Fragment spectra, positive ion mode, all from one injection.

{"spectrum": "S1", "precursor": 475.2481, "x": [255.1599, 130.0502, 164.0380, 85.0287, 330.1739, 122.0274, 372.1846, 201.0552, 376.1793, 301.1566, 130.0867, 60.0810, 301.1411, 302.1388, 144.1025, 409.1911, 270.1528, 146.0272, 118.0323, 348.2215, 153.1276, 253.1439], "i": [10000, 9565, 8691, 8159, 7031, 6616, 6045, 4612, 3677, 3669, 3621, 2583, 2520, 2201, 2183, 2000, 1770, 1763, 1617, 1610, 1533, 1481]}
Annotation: Ion formula probably C22H39N2O7S+. Class: Carboxylic acids and derivatives. Estimated probability 0.57. Collision energy 30.
Peak formulas, by exact mass: 60.0810: C3H10N+; 85.0287: C4H5O2+; 118.0323: C4H8NOS+; 122.0274: C3H8NO2S+; 130.0502: C5H8NO3+; 130.0867: C6H12NO2+; 144.1025: C7H14NO2+; 146.0272: C5H8NO2S+; 153.1276: C10H17O+; 164.0380: C5H10NO3S+; 253.1439: C14H21O4+; 255.1599: C14H23O4+; 270.1528: C14H24NO2S+; 330.1739: C16H28NO4S+; 348.2215: C17H34NO4S+; 372.1846: C18H30NO5S+; 376.1793: C17H30NO6S+

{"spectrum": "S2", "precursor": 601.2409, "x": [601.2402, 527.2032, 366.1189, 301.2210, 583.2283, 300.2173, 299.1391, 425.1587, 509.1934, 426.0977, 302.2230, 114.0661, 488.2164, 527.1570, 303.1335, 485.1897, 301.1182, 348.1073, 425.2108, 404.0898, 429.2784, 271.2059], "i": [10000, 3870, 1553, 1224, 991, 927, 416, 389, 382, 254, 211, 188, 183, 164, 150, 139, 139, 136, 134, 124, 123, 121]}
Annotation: Tentatively CCOC(=O)C(CCc1ccccc1)NC1CCc2ccccc2N(CC(=O)OC2OC(C(=O)O)C(O)C(O)C2O)C1=O or a related isomer (C30H36N2O11, [M+H]+). This scan alone may not settle the call. Estimated probability 0.50. Collision energy 20.
Chance of each structure for C30H36N2O11 [M+H]+: CCOC(=O)C(CCc1ccccc1)NC1CCc2ccccc2N(CC(=O)OC2OC(C(=O)O)C(O)C(O)C2O)C1=O (50%); CCOC(=O)C(CCc1ccccc1)NC1CCc2ccccc2N(CC(=O)OC2OC(O)C(O)C(O)C2C(=O)O)C1=O (4%); other (46%)
Peak formulas, by exact mass: 299.1391: C17H19N2O3+; 300.2173: C16H30NO4+; 366.1189: C17H20NO8+; 509.1934: C27H29N2O8+; 527.1570: C27H27O11+; 527.2032: C27H31N2O9+; 583.2283: C30H35N2O10+; 601.2402: C30H37N2O11+ (precursor)

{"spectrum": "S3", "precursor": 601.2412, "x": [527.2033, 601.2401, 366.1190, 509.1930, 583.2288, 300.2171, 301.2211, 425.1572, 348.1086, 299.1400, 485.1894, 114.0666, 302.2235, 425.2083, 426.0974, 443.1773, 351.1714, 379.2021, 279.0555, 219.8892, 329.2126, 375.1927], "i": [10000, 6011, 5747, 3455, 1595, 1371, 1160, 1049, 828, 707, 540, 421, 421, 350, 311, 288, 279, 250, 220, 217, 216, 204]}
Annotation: Tentatively CCOC(=O)C(CCc1ccccc1)NC1CCc2ccccc2N(CC(=O)OC2OC(C(=O)O)C(O)C(O)C2O)C1=O or a related isomer (C30H36N2O11, [M+H]+). This scan alone may not settle the call. Estimated probability 0.50. Collision energy 25.
Chance of each structure for C30H36N2O11 [M+H]+: CCOC(=O)C(CCc1ccccc1)NC1CCc2ccccc2N(CC(=O)OC2OC(C(=O)O)C(O)C(O)C2O)C1=O (50%); CCOC(=O)C(CCc1ccccc1)NC1CCc2ccccc2N(CC(=O)OC2OC(O)C(O)C(O)C2C(=O)O)C1=O (4%); other (46%)
Peak formulas, by exact mass: 299.1400: C17H19N2O3+; 300.2171: C16H30NO4+; 348.1086: C17H18NO7+; 366.1190: C17H20NO8+; 425.1572: C19H25N2O9+; 509.1930: C27H29N2O8+; 527.2033: C27H31N2O9+; 583.2288: C30H35N2O10+; 601.2401: C30H37N2O11+ (precursor)

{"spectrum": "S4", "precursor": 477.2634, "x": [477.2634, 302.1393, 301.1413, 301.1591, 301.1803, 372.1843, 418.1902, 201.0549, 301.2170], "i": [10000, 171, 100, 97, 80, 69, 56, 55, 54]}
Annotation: Ion formula probably C22H41N2O7S+. This scan alone may not settle the call. Estimated probability 0.70. Collision energy 15.
Peak formulas, by exact mass: 301.1591: C14H25N2O3S+; 301.1803: C19H25O3+; 301.2170: C20H29O2+; 372.1843: C18H30NO5S+; 418.1902: C19H32NO7S+; 477.2634: C22H41N2O7S+ (precursor)

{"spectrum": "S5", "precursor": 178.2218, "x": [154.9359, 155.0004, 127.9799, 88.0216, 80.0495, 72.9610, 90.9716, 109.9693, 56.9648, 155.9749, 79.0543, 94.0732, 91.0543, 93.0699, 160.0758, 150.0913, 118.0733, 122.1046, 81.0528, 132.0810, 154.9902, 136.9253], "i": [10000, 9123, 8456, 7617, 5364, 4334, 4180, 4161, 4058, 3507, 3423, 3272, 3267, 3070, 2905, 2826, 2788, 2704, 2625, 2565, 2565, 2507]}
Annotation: Unassigned. Collision energy 25.

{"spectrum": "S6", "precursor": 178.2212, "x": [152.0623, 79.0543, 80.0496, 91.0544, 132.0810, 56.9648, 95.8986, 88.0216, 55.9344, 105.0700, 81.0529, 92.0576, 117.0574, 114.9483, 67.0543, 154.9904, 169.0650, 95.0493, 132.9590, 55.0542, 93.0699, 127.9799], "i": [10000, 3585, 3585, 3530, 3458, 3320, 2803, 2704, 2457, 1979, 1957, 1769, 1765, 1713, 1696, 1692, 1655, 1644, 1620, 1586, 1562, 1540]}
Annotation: Not annotated. Collision energy 40.

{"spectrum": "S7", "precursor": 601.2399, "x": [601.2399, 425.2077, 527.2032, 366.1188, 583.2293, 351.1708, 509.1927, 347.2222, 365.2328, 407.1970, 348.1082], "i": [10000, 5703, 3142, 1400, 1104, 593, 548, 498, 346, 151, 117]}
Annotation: Tentatively CCOC(=O)C(CCc1ccccc1)NC1CCc2ccccc2N(CC(=O)OC2OC(C(=O)O)C(O)C(O)C2O)C1=O or a related isomer (C30H36N2O11, [M+H]+). Estimated probability 0.54. Collision energy 20.
Chance of each structure for C30H36N2O11 [M+H]+: CCOC(=O)C(CCc1ccccc1)NC1CCc2ccccc2N(CC(=O)OC2OC(C(=O)O)C(O)C(O)C2O)C1=O (54%); CCOC(=O)C(CCc1ccccc1)NC1CCc2ccccc2N(CC(=O)OC2OC(O)C(O)C(O)C2C(=O)O)C1=O (4%); other (42%)
Peak formulas, by exact mass: 347.2222: C21H31O4+; 351.1708: C21H23N2O3+; 366.1188: C17H20NO8+; 425.2077: C24H29N2O5+; 509.1927: C27H29N2O8+; 527.2032: C27H31N2O9+; 583.2293: C30H35N2O10+; 601.2399: C30H37N2O11+ (precursor)

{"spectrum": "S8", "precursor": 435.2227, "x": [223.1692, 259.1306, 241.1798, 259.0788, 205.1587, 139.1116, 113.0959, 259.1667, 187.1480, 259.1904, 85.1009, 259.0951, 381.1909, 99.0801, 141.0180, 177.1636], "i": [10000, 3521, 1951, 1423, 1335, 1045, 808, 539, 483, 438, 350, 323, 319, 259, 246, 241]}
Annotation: Likely formula C20H34O10 ([M+H]+, ion C20H35O10+). Estimated probability 0.84. Collision energy 20.
Peak formulas, by exact mass: 113.0959: C7H13O+; 139.1116: C9H15O+; 187.1480: C14H19+; 205.1587: C14H21O+; 223.1692: C14H23O2+; 241.1798: C14H25O3+; 259.1904: C14H27O4+

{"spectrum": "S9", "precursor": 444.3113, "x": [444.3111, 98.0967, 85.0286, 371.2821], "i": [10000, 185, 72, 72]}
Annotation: Ion formula probably C27H42NO4+. Estimated probability 0.66. Collision energy 40.
Peak formulas, by exact mass: 85.0286: C4H5O2+; 98.0967: C6H12N+; 371.2821: C24H37NO2+•; 444.3111: C27H42NO4+ (precursor)

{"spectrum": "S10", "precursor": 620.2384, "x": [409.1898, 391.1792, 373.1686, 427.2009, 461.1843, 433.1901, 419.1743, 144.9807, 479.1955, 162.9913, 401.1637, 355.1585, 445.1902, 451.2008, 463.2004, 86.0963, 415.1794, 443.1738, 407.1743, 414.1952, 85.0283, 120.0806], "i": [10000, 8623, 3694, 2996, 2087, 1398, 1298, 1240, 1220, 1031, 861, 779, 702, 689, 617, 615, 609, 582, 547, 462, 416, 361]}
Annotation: By mass alone: 86.0963 C5H12N+. Candidate ion formulas, none certain: C27H42NO13S+ (score 0.09, explains 96%). Collision energy 50.

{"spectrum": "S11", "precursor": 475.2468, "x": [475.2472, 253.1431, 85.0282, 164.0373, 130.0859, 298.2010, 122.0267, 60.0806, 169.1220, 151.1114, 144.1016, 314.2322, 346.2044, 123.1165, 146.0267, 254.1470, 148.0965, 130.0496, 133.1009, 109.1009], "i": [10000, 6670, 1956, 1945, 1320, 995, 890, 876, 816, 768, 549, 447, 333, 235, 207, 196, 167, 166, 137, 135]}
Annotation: Ion formula probably C22H39N2O7S+. This scan alone may not settle the call. Estimated probability 0.73. Collision energy 25.
Chance of each structure for C22H38N2O7S [M+H]+: CCCCCC=CC(CC(=O)OC(CC(=O)[O-])C[N+](C)(C)C)SCC(NC(C)=O)C(=O)O (in silico) (7%); CCCCCC=CC(CC(=O)OC(CCC(=O)[O-])[N+](C)(C)C)SCC(NC(C)=O)C(=O)O (in silico) (3%); other (90%)
Peak formulas, by exact mass: 60.0806: C3H10N+; 85.0282: C4H5O2+; 122.0267: C3H8NO2S+; 130.0859: C6H12NO2+; 144.1016: C7H14NO2+; 151.1114: C10H15O+; 164.0373: C5H10NO3S+; 169.1220: C10H17O2+; 253.1431: C14H21O4+; 298.2010: C16H28NO4+; 314.2322: C17H32NO4+; 346.2044: C17H32NO4S+; 475.2472: C22H39N2O7S+ (precursor)

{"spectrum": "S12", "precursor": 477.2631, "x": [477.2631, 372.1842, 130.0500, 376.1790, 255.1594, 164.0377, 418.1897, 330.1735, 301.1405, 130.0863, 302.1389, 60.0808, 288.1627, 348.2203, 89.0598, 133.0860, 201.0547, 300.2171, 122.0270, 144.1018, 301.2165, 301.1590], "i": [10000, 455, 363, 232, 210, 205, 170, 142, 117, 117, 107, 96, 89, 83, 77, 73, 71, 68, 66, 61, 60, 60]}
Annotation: Likely formula C22H40N2O7S ([M+H]+, ion C22H41N2O7S+). Class: Carboxylic acids and derivatives. Estimated probability 0.83. Collision energy 20.
Peak formulas, by exact mass: 60.0808: C3H10N+; 89.0598: C4H9O2+; 122.0270: C3H8NO2S+; 130.0500: C5H8NO3+; 130.0863: C6H12NO2+; 133.0860: C6H13O3+; 144.1018: C7H14NO2+; 164.0377: C5H10NO3S+; 255.1594: C14H23O4+; 288.1627: C14H26NO3S+; 300.2171: C16H30NO4+; 301.1405: C13H21N2O6+; 301.1590: C14H25N2O3S+; 301.2165: C20H29O2+; 330.1735: C16H28NO4S+; 348.2203: C17H34NO4S+; 372.1842: C18H30NO5S+; 376.1790: C17H30NO6S+; 418.1897: C19H32NO7S+; 477.2631: C22H41N2O7S+ (precursor)

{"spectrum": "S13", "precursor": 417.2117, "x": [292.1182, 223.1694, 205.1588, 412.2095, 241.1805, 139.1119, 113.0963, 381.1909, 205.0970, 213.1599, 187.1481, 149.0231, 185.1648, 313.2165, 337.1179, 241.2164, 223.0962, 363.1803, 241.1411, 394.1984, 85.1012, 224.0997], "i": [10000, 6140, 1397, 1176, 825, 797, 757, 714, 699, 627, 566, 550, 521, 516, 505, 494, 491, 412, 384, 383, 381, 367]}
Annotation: Ion formula probably C20H33O9+. Collision energy 20.

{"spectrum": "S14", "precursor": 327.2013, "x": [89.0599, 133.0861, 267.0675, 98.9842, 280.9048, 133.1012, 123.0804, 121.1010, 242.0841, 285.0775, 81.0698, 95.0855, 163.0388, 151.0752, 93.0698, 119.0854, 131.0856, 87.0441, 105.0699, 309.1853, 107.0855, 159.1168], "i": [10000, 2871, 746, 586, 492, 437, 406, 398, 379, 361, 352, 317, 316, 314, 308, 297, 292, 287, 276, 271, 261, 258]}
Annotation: Tentatively heptaethylene glycol, OCCOCCOCCOCCOCCOCCOCCO (C14H30O8, [M+H]+). Class: Organooxygen compounds. Estimated probability 0.62. Collision energy 30.
Chance of each structure for C14H30O8 [M+H]+: heptaethylene glycol, OCCOCCOCCOCCOCCOCCOCCO (62%); other (38%)
Peak formulas, by exact mass: 89.0599: C4H9O2+; 123.0804: C8H11O+; 133.0861: C6H13O3+; 133.1012: C10H13+

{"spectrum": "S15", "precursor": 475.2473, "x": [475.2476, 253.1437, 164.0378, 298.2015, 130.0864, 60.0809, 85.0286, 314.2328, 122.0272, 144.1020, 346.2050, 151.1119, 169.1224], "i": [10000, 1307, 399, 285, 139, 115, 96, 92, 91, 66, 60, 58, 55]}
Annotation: Likely formula C22H38N2O7S ([M+H]+, ion C22H39N2O7S+). This scan alone may not settle the call. Estimated probability 0.74. Collision energy 20.
Chance of each structure for C22H38N2O7S [M+H]+: CCCCCC=CC(CC(=O)OC(CC(=O)[O-])C[N+](C)(C)C)SCC(NC(C)=O)C(=O)O (in silico) (8%); CCCCCC=CC(CC(=O)OC(CCC(=O)[O-])[N+](C)(C)C)SCC(NC(C)=O)C(=O)O (in silico) (4%); other (88%)
Peak formulas, by exact mass: 60.0809: C3H10N+; 85.0286: C4H5O2+; 122.0272: C3H8NO2S+; 130.0864: C6H12NO2+; 144.1020: C7H14NO2+; 151.1119: C10H15O+; 164.0378: C5H10NO3S+; 169.1224: C10H17O2+; 253.1437: C14H21O4+; 298.2015: C16H28NO4+; 314.2328: C17H32NO4+; 346.2050: C17H32NO4S+; 475.2476: C22H39N2O7S+ (precursor)

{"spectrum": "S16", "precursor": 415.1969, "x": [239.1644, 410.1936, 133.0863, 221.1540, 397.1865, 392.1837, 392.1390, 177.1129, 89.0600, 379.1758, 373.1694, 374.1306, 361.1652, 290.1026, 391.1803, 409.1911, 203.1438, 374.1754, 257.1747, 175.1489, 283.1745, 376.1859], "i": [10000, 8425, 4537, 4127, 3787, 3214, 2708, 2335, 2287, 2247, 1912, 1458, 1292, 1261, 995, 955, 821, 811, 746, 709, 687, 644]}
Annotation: Precursor loses H2O to 397.1865, 2 H2O to 379.1758, 3 H2O to 361.1652, C6H8O6 to 239.1644. By mass alone: 133.0863 C6H13O3+, 89.0600 C4H9O2+. Possible markers: 133.0863 (polyethylene glycol unit), 89.0600 (polyethylene glycol unit). Collision energy 10.

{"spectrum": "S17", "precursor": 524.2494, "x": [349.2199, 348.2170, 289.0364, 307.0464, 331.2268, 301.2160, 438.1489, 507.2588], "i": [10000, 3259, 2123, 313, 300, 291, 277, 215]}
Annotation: Ion formula probably C26H38NO10+. Collision energy 10.

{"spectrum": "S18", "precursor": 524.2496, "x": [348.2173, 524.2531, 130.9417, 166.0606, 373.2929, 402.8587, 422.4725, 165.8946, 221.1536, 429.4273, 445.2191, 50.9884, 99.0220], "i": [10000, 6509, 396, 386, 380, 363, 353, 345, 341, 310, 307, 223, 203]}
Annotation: Precursor loses C6H8O6 to 348.2173. Candidate ion formulas, none certain: C26H38NO10+ (score 0.23, explains 36%). Collision energy 10.

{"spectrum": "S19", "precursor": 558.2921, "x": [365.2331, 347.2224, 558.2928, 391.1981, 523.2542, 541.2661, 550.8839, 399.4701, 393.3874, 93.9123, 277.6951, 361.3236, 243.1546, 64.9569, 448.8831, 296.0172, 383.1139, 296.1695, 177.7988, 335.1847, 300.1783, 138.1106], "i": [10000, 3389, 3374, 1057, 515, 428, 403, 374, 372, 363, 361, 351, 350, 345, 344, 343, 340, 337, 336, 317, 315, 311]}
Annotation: Likely formula C27H40O11 ([M+NH4]+, ion C27H44NO11+). Estimated probability 0.74. Collision energy 10.
Peak formulas, by exact mass: 347.2224: C21H31O4+; 365.2331: C21H33O5+; 523.2542: C27H39O10+; 541.2661: C27H41O11+; 558.2928: C27H44NO11+ (precursor)

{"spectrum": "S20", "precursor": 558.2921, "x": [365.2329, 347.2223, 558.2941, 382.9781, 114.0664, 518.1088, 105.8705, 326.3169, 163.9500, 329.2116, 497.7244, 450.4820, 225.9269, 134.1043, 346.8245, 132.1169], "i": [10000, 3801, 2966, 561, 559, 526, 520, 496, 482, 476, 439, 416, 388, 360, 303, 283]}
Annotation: Likely formula C27H40O11 ([M+NH4]+, ion C27H44NO11+). This scan alone may not settle the call. Estimated probability 0.75. Collision energy 10.
Chance of each structure for C27H40O11 [M+NH4]+: CC12CCC(OC3OC(C(=O)O)C(O)C(O)C3O)CC1CCC1C2C(=O)CC2(C)C1CCC2(O)C(=O)CO (21%); other (79%)
Peak formulas, by exact mass: 329.2116: C21H29O3+; 347.2223: C21H31O4+; 365.2329: C21H33O5+; 558.2941: C27H44NO11+ (precursor)

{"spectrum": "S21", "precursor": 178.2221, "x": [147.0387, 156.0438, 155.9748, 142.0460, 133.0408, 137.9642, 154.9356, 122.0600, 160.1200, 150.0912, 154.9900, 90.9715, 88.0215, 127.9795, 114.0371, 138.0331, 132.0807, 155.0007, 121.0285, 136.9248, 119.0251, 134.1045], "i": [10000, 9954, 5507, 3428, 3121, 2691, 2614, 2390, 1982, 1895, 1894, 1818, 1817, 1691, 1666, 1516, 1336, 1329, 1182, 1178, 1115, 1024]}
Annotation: No confident match or formula. Collision energy 15.

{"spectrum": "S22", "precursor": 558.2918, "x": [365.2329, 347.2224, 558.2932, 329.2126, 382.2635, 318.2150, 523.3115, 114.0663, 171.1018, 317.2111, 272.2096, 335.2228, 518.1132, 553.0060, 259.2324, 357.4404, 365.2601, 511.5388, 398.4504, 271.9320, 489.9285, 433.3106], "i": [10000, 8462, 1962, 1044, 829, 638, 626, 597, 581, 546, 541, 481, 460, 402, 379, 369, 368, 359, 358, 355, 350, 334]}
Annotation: Likely formula C27H40O11 ([M+NH4]+, ion C27H44NO11+). This scan alone may not settle the call. Estimated probability 0.75. Collision energy 15.
Chance of each structure for C27H40O11 [M+NH4]+: CC12CCC(OC3OC(C(=O)O)C(O)C(O)C3O)CC1CCC1C2C(=O)CC2(C)C1CCC2(O)C(=O)CO (21%); other (79%)
Peak formulas, by exact mass: 171.1018: C9H15O3+; 317.2111: C20H29O3+; 329.2126: C21H29O3+; 335.2228: C20H31O4+; 347.2224: C21H31O4+; 365.2329: C21H33O5+; 558.2932: C27H44NO11+ (precursor)

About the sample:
Study organism: Homo sapiens
Data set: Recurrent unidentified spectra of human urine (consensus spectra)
